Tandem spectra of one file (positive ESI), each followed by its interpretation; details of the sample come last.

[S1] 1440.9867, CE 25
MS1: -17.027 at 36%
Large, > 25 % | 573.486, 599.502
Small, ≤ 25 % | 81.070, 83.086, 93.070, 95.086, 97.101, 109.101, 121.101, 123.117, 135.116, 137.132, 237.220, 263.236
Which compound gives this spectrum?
Tentative composition C79H144NO17P2+. Some main peaks are unassigned, so the spectrum may be mixed. Elutes at 897 s.

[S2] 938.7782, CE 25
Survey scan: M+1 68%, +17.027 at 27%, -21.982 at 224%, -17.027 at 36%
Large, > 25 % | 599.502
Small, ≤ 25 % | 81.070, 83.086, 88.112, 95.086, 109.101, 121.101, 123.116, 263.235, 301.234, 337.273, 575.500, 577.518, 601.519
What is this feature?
Tentative composition C59H104NO7+. Another ion of the same compound would help confirm this. (p = 0.52). Elutes at 895 s.
Assigned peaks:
601.519: C39H69O4+
599.502: C39H67O4+
577.518: C37H69O4+
337.273: C21H37O3+
123.116: C9H15+
121.101: C9H13+
109.101: C8H13+
95.086: C7H11+
88.112: C5H14N+
83.086: C6H11+
81.070: C6H9+

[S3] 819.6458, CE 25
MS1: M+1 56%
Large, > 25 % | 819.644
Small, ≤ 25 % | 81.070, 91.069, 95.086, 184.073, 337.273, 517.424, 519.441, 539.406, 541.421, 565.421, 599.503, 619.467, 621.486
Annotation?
Tentative composition C51H88NaO6+. Elutes at 890 s.
Assigned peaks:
819.644: precursor
539.406: C33H56NaO4+
337.273: C19H38NaO3+
184.073: C9H12O4+•
95.086: C7H11+
81.070: C6H9+

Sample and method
Source: Mus musculus
Mass spectrometer: Thermo Q Exactive Plus Orbitrap
Method: positive mode, reversed phase C18
Treatment: 24 h fasting, no NAC
Genotype: wild type
Material: liver
This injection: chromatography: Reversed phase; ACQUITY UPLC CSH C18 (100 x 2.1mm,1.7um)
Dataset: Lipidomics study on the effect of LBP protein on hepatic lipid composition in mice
